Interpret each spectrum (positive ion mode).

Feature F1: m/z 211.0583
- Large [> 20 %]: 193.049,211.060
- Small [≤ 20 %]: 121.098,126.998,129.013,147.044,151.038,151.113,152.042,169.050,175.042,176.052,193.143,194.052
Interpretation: Likely 2,4-diacetylphloroglucinol, CC(=O)c1c(O)cc(O)c(C(C)=O)c1O (C10H10O5, [M+H]+). Class: Organooxygen compounds. (p = 0.85). tR 4.4 min.
Peaks: 211.060: C10H11O5+ precursor; 193.049: C10H9O4+ loss of H2O; 169.050: C8H9O4+ loss of C2H2O; 151.038: C8H7O3+ loss of C2H4O2
Possible structures for C10H10O5 [M+H]+ (probability): 85% 2,4-diacetylphloroglucinol, CC(=O)c1c(O)cc(O)c(C(C)=O)c1O; 15% other

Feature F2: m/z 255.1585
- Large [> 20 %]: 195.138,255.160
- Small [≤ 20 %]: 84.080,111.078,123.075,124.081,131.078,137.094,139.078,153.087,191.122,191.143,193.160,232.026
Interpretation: Tentative composition C14H23O4+. (p = 0.60). tR 4.5 min.
Peaks: 255.160: C14H23O4+ precursor; 195.138: C12H19O2+ loss of C2H4O2; 191.143: C13H19O+ loss of CH2O2 + H2O

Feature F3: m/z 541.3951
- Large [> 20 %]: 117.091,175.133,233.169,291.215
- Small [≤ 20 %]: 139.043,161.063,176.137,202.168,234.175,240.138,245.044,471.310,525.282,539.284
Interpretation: Likely PPG (9), CC(O)COC(C)COC(C)COC(C)COC(C)COC(C)COC(C)COC(C)COC(C)CO (C27H56O10, [M+H]+). tR 4.7 min.

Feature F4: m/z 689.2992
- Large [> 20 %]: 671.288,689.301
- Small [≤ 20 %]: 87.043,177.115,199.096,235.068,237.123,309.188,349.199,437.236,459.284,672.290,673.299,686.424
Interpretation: Neutral losses: H2O to 671.288. Small ions: 87.043 C4H7O2+. tR 4.7 min.

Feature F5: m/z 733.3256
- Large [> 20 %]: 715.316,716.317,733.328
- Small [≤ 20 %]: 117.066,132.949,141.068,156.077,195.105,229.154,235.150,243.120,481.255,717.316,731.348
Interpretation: Tentative formulas, best first: C39H46FN4O9+ 0.50. Neutral losses: H2O to 715.316. tR 4.7 min.

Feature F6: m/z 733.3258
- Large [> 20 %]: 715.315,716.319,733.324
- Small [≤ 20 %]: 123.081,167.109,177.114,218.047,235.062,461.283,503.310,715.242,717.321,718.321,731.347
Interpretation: Tentative formulas, best first: C41H50ClN2O8+ 0.10. Neutral losses: H2O to 715.315. tR 4.7 min.

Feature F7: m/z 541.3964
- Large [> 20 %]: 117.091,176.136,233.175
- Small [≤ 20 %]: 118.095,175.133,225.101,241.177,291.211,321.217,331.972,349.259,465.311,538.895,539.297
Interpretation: Likely PPG (9), CC(O)COC(C)COC(C)COC(C)COC(C)COC(C)COC(C)COC(C)COC(C)CO (C27H56O10, [M+H]+). (p = 0.83). tR 4.7 min.
Peaks: 349.259: C18H37O6+; 291.211: C22H27+; 233.175: C12H25O4+; 175.133: C9H19O3+; 117.091: C6H13O2+
Possible structures for C27H56O10 [M+H]+ (probability): 83% PPG (9), CC(O)COC(C)COC(C)COC(C)COC(C)COC(C)COC(C)COC(C)COC(C)CO; 17% other

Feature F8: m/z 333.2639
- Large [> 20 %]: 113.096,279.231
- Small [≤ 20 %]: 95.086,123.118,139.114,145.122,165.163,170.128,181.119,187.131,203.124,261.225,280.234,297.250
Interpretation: Likely formula C18H36O5 ([M+H]+, ion C18H37O5+). Class: Fatty Acyls. (p = 0.81). tR 4.8 min.
Peaks: 279.231: C18H31O2+ loss of 3 H2O; 165.163: C12H21+; 145.122: C8H17O2+; 113.096: C7H13O+; 95.086: C7H11+
Possible structures for C18H36O5 [M+H]+ (probability): 28% Isophloionolic acid, O=C(O)CCCCCCCC(O)C(O)CCCCCCCCO; 9% 9,10,13-trihydroxystearic acid, CCCCCC(O)CCC(O)C(O)CCCCCCCC(=O)O; 8% 9,10,12-trihydroxyoctadecanoic acid, CCCCCCC(O)CC(O)C(O)CCCCCCCC(=O)O; 3% 9,10,14-trihydroxyoctadecanoic acid, CCCCC(O)CCCC(O)C(O)CCCCCCCC(=O)O; 52% other

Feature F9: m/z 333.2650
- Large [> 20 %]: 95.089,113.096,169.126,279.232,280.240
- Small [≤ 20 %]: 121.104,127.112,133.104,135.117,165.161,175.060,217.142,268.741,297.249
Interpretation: Tentative composition C18H37O5+. This scan alone may not settle the call. (p = 0.87). tR 4.8 min.
Peaks: 279.232: C18H31O2+ loss of 3 H2O; 217.142: C11H21O4+; 135.117: C10H15+; 127.112: C8H15O+; 113.096: C7H13O+
Possible structures for C18H36O5 [M+H]+ (probability): 11% Isophloionolic acid, O=C(O)CCCCCCCC(O)C(O)CCCCCCCCO; 6% 9,10,12-trihydroxyoctadecanoic acid, CCCCCCC(O)CC(O)C(O)CCCCCCCC(=O)O; 4% 9,10,13-trihydroxystearic acid, CCCCCC(O)CCC(O)C(O)CCCCCCCC(=O)O; 79% other

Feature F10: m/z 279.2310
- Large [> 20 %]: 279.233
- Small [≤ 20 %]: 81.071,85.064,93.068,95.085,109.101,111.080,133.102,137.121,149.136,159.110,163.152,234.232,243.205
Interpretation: The ion is C18H31O2+. tR 4.8 min.

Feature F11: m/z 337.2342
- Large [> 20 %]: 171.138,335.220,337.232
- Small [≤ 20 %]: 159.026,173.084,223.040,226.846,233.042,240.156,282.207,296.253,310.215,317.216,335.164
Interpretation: The ion is C18H34NaO4+. This ion alone may not settle the call. tR 4.8 min.

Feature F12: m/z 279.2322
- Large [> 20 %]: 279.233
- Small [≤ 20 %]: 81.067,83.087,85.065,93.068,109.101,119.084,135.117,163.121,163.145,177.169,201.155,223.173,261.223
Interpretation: The ion is C18H31O2+. tR 4.8 min.

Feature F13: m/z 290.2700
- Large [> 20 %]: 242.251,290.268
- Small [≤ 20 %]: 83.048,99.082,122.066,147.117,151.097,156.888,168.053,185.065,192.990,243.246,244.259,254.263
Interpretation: The ion is C16H36NO3+. This scan alone may not settle the call. tR 4.9 min.

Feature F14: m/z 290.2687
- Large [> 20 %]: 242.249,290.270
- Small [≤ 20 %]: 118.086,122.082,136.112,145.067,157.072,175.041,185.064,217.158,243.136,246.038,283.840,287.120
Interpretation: Tentative composition C16H36NO3+. (p = 0.90). tR 4.9 min.
Peaks: 290.270: C16H36NO3+ precursor; 242.249: C15H32NO+ loss of CH4O2; 136.112: C9H14N+; 122.082: C4H12NO3+; 118.086: C5H12NO2+

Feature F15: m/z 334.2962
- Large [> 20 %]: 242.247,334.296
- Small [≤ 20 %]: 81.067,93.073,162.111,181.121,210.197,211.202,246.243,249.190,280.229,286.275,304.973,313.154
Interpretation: Tentative composition C18H40NO4+. This scan alone may not settle the call. tR 4.9 min.

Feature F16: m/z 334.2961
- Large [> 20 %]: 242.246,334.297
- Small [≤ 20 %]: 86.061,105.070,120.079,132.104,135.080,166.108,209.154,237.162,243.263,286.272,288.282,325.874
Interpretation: Tentative composition C18H40NO4+. This scan alone may not settle the call. tR 4.9 min.

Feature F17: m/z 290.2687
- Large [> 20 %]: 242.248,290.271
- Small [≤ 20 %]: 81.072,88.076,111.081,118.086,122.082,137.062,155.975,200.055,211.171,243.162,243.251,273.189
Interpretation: Tentative formulas, best first: C16H36NO3+ 0.45. Small ions: 122.082 C4H12NO3+, 118.086 C5H12NO2+, 88.076 C4H10NO+. tR 4.9 min.

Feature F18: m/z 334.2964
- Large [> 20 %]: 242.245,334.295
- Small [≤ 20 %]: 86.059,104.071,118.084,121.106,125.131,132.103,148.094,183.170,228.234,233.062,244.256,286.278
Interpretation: Tentative composition C18H40NO4+. This scan alone may not settle the call. tR 4.9 min.

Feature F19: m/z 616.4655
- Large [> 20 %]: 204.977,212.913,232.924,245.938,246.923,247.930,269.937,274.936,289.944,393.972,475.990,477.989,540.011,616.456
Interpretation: Unassigned. tR 5.0 min.

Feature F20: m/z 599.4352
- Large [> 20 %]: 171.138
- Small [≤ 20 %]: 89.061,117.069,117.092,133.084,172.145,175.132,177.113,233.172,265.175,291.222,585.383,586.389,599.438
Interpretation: [M+H]+ of C30H62O11; a weak lead is PPG (10), CC(O)COC(C)COC(C)COC(C)COC(C)COC(C)COC(C)COC(C)COC(C)COC(C)CO or something close to it. This scan alone may not settle the call. (p = 0.69). tR 5.0 min.
Peaks: 599.438: C30H63O11+ precursor; 175.132: C9H19O3+; 171.138: C10H19O2+; 117.092: C6H13O2+
Possible structures for C30H62O11 [M+H]+ (probability): 46% PPG (10), CC(O)COC(C)COC(C)COC(C)COC(C)COC(C)COC(C)COC(C)COC(C)COC(C)CO; 16% CC(O)COC(C)COC(C)COC(C)COC(C)COCC(C)OCC(C)OCC(C)OCC(C)OCC(C)O; 38% other

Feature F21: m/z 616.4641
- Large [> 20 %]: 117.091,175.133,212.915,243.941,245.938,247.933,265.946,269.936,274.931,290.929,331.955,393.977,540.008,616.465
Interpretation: Tentative composition C30H66NO11+. This scan alone may not settle the call. Much of the strong signal is not assigned to this ion. tR 5.0 min.

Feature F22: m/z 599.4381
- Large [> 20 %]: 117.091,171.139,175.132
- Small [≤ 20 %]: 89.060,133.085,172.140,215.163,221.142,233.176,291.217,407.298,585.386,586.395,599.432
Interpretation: The ion is C30H63O11+. This scan alone may not settle the call. tR 5.0 min.

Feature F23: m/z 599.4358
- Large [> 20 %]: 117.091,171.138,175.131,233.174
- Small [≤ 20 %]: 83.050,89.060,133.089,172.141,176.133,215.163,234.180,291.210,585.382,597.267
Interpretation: [M+H]+ of C30H62O11; probably PPG (10), CC(O)COC(C)COC(C)COC(C)COC(C)COC(C)COC(C)COC(C)COC(C)COC(C)CO or a near isomer. This scan alone may not settle the call. (p = 0.70). tR 5.0 min.
Peaks: 291.210: C22H27+; 233.174: C12H25O4+; 215.163: C12H23O3+; 171.138: C10H19O2+; 117.091: C6H13O2+; 89.060: C4H9O2+
Possible structures for C30H62O11 [M+H]+ (probability): 35% PPG (10), CC(O)COC(C)COC(C)COC(C)COC(C)COC(C)COC(C)COC(C)COC(C)COC(C)CO; 15% CC(O)COC(C)COC(C)COC(C)COC(C)COCC(C)OCC(C)OCC(C)OCC(C)OCC(C)O; 50% other

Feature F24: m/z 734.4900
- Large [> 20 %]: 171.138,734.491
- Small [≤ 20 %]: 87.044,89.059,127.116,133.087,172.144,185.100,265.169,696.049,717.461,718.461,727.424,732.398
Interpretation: [M+NH4]+ of C34H68O15; best candidate, uncertain: CCCCCCCC(=O)OCCOCCOCCOCCOCCOCCOCCOCCOCCOCCOCCOCCOCCO. This scan alone may not settle the call. (p = 0.65). tR 5.0 min.
Peaks: 734.491: C34H72NO15+ precursor; 718.461: C33H68NO15+ loss of CH4; 717.461: C34H69O15+ loss of NH3; 171.138: C10H19O2+; 89.059: C4H9O2+; 87.044: C4H7O2+
Possible structures for C34H68O15 [M+NH4]+ (probability): 65% CCCCCCCC(=O)OCCOCCOCCOCCOCCOCCOCCOCCOCCOCCOCCOCCOCCO; 3% CCCCC(CC)C(=O)OCCOCCOCCOCCOCCOCCOCCOCCOCCOCCOCCOCCOCCO; 32% other

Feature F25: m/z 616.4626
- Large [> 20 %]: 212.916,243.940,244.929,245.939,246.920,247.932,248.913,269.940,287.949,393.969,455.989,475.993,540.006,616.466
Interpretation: Tentative composition C30H66NO11+. This scan alone may not settle the call. Much of the strong signal is not assigned to this ion. tR 5.0 min.

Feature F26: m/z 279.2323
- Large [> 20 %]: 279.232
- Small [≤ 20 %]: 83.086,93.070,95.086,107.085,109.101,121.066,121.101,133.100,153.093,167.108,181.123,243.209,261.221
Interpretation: The ion is C18H31O2+. Class: Fatty Acyls. (p = 1.00). tR 5.1 min.
Peaks: 279.232: C18H31O2+ precursor; 261.221: C18H29O+ loss of H2O; 243.209: C18H27+ loss of 2 H2O; 121.101: C9H13+; 109.101: C8H13+; 107.085: C8H11+; 93.070: C7H9+; 83.086: C6H11+

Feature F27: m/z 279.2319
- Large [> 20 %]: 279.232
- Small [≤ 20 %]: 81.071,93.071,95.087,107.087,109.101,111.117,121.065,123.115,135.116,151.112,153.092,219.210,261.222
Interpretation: The ion is C18H31O2+. tR 5.1 min.

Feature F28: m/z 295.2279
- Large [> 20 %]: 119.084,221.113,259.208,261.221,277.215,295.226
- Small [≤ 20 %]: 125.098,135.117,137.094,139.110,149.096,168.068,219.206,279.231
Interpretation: Tentative composition C18H31O3+. tR 5.1 min.

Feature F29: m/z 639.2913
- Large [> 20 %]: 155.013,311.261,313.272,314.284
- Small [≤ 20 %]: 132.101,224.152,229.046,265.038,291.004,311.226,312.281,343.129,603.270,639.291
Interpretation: Neutral losses: 2 H2O to 603.270. tR 5.1 min.

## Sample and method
Source: Homo sapiens
Acquired on: maXis
Preparation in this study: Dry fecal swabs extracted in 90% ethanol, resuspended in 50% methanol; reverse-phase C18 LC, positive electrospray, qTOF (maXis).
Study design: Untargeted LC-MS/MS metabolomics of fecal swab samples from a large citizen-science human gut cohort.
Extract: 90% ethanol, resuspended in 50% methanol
Material: feces
Clinical group: unhealthy (not otherwise specified)
Title: AmericanGut3K dataset
